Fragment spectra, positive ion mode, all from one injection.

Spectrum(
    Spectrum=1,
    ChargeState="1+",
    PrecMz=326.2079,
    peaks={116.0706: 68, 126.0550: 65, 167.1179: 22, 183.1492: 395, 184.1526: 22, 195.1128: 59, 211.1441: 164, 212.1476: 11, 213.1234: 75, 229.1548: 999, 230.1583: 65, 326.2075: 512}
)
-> Tentatively Pro-Pro-Ile, CCC(C)C(NC(=O)C1CCCN1C(=O)C1CCCN1)C(=O)O or a related isomer (C16H27N3O4, [M+H]+). Likely class: Polypeptides. Retention time: 1.7 min.
Candidates for C16H27N3O4 [M+H]+, with the chance of each: Pro-Ile-Pro, CCC(C)C(NC(=O)C1CCCN1)C(=O)N1CCCC1C(=O)O 20% | Pro-Pro-Ile, CCC(C)C(NC(=O)C1CCCN1C(=O)C1CCCN1)C(=O)O 11% | Pro-Leu-Pro, CC(C)CC(NC(=O)C1CCCN1)C(=O)N1CCCC1C(=O)O 8% | Pro-Pro-Leu, CC(C)CC(NC(=O)C1CCCN1C(=O)C1CCCN1)C(=O)O 5% | something else 56%

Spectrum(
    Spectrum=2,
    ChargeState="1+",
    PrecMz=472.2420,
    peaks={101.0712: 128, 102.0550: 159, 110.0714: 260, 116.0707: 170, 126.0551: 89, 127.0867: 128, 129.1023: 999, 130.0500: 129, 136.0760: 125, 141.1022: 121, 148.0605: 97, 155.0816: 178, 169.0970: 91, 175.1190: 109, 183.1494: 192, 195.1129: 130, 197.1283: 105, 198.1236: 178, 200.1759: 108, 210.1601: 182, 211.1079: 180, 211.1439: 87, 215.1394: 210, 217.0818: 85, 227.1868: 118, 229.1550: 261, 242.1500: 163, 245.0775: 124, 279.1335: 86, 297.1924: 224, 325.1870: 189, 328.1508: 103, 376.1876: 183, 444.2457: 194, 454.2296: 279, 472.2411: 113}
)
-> Ion formula probably C20H34N5O8+. A better scan would help confirm this. Retention time: 1.7 min.

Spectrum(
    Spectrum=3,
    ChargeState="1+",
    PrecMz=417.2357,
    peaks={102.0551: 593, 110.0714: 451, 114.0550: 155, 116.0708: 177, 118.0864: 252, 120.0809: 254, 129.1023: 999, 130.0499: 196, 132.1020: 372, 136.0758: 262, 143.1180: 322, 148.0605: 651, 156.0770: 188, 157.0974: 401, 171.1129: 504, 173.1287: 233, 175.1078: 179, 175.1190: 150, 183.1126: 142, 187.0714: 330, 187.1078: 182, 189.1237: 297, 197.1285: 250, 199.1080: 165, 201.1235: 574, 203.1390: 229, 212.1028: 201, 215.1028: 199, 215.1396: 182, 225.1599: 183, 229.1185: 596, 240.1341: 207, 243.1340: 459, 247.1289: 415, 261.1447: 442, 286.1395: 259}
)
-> Ion formula probably C18H33N4O7+. A better scan would help confirm this. Retention time: 1.8 min.

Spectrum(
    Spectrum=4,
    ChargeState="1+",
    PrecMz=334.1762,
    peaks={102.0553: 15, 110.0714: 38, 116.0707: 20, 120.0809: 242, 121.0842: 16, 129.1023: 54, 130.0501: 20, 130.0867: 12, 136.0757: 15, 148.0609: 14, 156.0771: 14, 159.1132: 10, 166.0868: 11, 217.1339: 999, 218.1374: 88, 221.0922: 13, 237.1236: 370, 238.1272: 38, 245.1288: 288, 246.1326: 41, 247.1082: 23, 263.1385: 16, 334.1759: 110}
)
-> Tentatively Pro-Phe-Ala, CC(NC(=O)C(Cc1ccccc1)NC(=O)C1CCCN1)C(=O)O or a related isomer (C17H23N3O4, [M+H]+). Retention time: 1.4 min.
Candidates for C17H23N3O4 [M+H]+, with the chance of each: Pro-Phe-Ala, CC(NC(=O)C(Cc1ccccc1)NC(=O)C1CCCN1)C(=O)O 35% | something else 65%

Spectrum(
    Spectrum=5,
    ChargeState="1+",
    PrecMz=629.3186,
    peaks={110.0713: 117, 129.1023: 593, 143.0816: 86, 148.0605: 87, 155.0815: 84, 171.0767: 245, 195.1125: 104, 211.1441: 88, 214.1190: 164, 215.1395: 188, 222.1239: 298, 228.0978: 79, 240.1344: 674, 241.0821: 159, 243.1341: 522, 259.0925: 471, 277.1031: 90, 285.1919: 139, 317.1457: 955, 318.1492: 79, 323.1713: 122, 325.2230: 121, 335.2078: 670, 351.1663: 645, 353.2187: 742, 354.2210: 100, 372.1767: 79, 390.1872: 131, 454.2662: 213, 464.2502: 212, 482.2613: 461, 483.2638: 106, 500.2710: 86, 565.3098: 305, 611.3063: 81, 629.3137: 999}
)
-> Candidate ion formulas, none certain: C32H45N4O9+ (95% of fragment height). Low-mass fragments fit 171.0767 C7H11N2O3+, 155.0815 C7H11N2O2+, 148.0605 C5H10NO4+, 143.0816 C6H11N2O2+, 110.0713 C5H8N3+. Retention time: 1.7 min.

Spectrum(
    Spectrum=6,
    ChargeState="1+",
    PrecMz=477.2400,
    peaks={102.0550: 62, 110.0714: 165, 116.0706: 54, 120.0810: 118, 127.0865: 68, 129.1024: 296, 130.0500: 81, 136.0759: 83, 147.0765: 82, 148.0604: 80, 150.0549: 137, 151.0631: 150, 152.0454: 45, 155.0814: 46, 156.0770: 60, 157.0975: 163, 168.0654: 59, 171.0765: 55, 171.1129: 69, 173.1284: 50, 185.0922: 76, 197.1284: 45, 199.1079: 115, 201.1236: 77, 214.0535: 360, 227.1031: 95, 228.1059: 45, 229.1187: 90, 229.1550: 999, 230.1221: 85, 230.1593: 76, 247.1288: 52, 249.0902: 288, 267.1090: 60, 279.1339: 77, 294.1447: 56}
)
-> Assigned ions: 249.0902 C9H17N2O4S+, 229.1550 C11H21N2O3+, 214.0535 C9H12NO3S+. Likely formula C20H36N4O7S ([M+H]+, ion C20H37N4O7S+). Likely class: Polypeptides. Retention time: 1.6 min.
Candidates for C20H36N4O7S [M+H]+, with the chance of each: CCC(C)C(NC(=O)C1CCCN1C(=O)C(CCS(C)=O)NC(=O)C(N)C(C)O)C(=O)O (in silico) 8% | CC(C)CC(NC(=O)C1CCCN1C(=O)C(CCS(C)=O)NC(=O)C(N)C(C)O)C(=O)O (in silico) 3% | something else 89%

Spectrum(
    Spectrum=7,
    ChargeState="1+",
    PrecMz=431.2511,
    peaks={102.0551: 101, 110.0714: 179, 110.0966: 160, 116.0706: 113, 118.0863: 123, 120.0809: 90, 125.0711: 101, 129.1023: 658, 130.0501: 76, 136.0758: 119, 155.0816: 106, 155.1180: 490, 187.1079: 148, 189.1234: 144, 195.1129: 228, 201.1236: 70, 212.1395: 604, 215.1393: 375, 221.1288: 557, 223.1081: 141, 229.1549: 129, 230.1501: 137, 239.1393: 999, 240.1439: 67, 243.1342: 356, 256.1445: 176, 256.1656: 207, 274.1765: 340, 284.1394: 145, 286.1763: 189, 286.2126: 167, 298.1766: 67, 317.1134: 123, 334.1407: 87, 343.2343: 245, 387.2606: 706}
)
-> Likely formula C19H34N4O7 ([M+H]+, ion C19H35N4O7+). A better scan would help confirm this. Retention time: 1.8 min.

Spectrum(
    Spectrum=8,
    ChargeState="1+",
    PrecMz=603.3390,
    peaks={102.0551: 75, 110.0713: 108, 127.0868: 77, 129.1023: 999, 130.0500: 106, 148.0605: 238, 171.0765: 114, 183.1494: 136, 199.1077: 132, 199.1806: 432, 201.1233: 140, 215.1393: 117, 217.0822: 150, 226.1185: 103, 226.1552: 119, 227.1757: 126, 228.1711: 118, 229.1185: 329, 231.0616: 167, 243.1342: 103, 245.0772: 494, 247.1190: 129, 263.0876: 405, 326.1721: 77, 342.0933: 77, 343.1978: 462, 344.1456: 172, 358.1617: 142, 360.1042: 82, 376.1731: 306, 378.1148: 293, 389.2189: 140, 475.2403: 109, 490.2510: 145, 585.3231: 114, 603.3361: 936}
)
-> Candidate ion formulas, none certain: C31H47N4O8+ (91% of fragment height). Low-mass fragments fit 171.0765 C7H11N2O3+, 148.0605 C5H10NO4+, 130.0500 C5H8NO3+, 127.0868 C6H11N2O+, 110.0713 C5H8N3+, 102.0551 C4H8NO2+. Retention time: 1.7 min.

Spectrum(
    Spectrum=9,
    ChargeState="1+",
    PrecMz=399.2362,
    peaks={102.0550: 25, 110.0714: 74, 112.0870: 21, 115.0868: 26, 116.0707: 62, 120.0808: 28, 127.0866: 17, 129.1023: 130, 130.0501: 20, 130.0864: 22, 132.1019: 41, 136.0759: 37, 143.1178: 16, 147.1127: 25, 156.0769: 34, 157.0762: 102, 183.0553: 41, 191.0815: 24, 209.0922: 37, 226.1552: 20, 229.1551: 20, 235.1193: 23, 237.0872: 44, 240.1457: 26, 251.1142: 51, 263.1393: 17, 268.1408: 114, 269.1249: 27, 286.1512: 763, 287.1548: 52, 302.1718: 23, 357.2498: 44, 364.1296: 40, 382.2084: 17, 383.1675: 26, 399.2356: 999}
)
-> Ion formula probably C17H31N6O5+. Retention time: 1.7 min.

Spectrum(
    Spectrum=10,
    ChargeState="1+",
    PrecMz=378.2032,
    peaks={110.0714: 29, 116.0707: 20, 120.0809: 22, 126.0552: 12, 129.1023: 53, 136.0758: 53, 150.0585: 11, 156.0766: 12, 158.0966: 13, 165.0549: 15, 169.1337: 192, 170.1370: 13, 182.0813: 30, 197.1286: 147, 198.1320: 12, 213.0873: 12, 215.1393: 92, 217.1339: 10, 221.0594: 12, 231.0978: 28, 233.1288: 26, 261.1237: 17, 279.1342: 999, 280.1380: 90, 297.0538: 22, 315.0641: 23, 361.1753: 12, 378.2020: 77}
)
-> Fragment formulas: 279.1342 C14H19N2O4+, 197.1286 C10H17N2O2+, 169.1337 C9H17N2O+. Tentatively Val-Pro-Tyr, CC(C)C(N)C(=O)N1CCCC1C(=O)NC(Cc1ccc(O)cc1)C(=O)O or a related isomer (C19H27N3O5, [M+H]+). Likely class: Carboxylic acids and derivatives. Retention time: 1.7 min.
Candidates for C19H27N3O5 [M+H]+, with the chance of each: Val-Pro-Tyr, CC(C)C(N)C(=O)N1CCCC1C(=O)NC(Cc1ccc(O)cc1)C(=O)O 64% | something else 36%

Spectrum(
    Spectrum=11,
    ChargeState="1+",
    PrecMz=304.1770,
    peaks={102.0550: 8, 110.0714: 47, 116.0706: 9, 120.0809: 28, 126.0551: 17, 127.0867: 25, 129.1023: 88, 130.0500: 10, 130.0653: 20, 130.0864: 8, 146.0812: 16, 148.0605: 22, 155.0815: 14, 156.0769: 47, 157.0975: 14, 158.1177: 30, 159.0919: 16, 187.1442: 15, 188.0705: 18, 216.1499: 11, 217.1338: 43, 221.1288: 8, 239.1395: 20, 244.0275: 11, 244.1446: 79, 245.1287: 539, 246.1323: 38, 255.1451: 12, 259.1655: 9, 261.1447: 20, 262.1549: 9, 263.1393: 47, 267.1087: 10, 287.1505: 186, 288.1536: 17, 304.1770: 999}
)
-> Tentatively N=C(N)NCCCC1NC(=O)C(Cc2ccccc2)NC1=O or a related isomer (C15H21N5O2, [M+H]+). Retention time: 1.3 min.
Candidates for C15H21N5O2 [M+H]+, with the chance of each: N=C(N)NCCCC1NC(=O)C(Cc2ccccc2)NC1=O 62% | something else 38%

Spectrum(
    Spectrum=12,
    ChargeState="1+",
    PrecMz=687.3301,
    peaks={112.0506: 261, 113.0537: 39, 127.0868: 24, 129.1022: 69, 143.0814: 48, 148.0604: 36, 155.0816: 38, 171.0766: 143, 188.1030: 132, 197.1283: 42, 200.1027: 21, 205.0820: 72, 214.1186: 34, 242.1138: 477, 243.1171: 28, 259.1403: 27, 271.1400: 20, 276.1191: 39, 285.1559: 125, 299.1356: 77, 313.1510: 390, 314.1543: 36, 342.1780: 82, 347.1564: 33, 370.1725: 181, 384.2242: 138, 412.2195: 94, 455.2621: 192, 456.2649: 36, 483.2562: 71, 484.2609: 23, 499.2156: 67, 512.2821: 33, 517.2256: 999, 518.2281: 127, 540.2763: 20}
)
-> Fragments: 517.2256 C20H33N6O10+, 285.1559 C12H21N4O4+, 242.1138 C10H16N3O4+, 188.1030 C7H14N3O3+, 171.0766 C7H11N2O3+, 112.0506 C4H6N3O+. Likely formula C28H46N8O12 ([M+H]+, ion C28H47N8O12+). Retention time: 1.5 min.

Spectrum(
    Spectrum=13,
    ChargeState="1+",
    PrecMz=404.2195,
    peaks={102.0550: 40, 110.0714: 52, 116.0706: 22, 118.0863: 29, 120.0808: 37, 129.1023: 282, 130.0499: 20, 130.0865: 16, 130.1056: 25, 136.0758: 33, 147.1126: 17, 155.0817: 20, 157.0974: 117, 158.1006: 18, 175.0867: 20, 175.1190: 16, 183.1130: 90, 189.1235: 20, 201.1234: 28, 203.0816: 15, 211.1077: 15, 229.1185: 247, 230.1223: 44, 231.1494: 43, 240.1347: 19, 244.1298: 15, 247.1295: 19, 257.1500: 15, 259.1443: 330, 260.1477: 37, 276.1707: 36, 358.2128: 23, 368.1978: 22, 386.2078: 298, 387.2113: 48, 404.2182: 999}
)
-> Likely formula C21H29N3O5 ([M+H]+, ion C21H30N3O5+). A better scan would help confirm this. Retention time: 1.7 min.

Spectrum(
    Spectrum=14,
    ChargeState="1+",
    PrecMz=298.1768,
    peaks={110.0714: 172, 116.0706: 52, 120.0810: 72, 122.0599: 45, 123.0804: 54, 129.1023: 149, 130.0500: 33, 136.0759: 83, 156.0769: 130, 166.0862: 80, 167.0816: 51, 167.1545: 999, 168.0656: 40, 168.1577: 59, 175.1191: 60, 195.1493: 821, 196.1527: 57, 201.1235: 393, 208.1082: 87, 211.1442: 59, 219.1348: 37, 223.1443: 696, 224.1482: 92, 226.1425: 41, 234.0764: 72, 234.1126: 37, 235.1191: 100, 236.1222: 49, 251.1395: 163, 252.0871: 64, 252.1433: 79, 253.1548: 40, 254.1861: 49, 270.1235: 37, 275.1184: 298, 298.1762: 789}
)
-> Ion formula probably C14H24N3O4+. Retention time: 1.5 min.

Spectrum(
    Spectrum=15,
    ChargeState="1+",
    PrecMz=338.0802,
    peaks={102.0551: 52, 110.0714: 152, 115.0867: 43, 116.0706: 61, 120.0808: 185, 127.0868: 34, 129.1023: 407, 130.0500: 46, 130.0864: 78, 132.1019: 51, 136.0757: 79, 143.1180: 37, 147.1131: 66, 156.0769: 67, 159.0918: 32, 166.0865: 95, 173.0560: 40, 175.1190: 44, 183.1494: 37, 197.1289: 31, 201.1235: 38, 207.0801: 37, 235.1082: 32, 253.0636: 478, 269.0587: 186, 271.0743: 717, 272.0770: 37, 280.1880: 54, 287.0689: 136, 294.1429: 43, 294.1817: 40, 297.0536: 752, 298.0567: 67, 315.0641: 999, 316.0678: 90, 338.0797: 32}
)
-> Low-mass fragments fit 156.0769 C6H10N3O2+, 136.0757 C8H10NO+, 132.1019 C6H14NO2+, 130.0864 C6H12NO2+, 116.0706 C5H10NO2+, 110.0714 C5H8N3+, 102.0551 C4H8NO2+. Retention time: 1.5 min.

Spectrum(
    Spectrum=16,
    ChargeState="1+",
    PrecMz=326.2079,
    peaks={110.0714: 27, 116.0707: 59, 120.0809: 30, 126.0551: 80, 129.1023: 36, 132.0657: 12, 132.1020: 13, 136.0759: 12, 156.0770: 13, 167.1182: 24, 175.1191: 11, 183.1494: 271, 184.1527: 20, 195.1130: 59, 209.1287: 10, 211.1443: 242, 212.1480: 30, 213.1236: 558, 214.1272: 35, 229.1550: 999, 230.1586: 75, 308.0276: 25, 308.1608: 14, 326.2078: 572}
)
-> Tentatively Pro-Pro-Ile, CCC(C)C(NC(=O)C1CCCN1C(=O)C1CCCN1)C(=O)O or a related isomer (C16H27N3O4, [M+H]+). Retention time: 1.5 min.
Candidates for C16H27N3O4 [M+H]+, with the chance of each: Pro-Ile-Pro, CCC(C)C(NC(=O)C1CCCN1)C(=O)N1CCCC1C(=O)O 20% | Pro-Pro-Ile, CCC(C)C(NC(=O)C1CCCN1C(=O)C1CCCN1)C(=O)O 11% | Pro-Leu-Pro, CC(C)CC(NC(=O)C1CCCN1)C(=O)N1CCCC1C(=O)O 8% | Pro-Pro-Leu, CC(C)CC(NC(=O)C1CCCN1C(=O)C1CCCN1)C(=O)O 5% | something else 56%

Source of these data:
Organism: Paraburkholderia sp. GV068
Acquired on: Q Exactive
Preparation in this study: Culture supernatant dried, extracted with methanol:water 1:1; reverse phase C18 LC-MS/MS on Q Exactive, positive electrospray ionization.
Sample metadata: material: culture supernatant; strain: Paraburkholderia sp. GV068; extract: methanol-water (1:1); medium: R2A; method: C18 reverse phase, positive mode, Q Exactive
Study: Populus trees 153 microbial isolates
Repository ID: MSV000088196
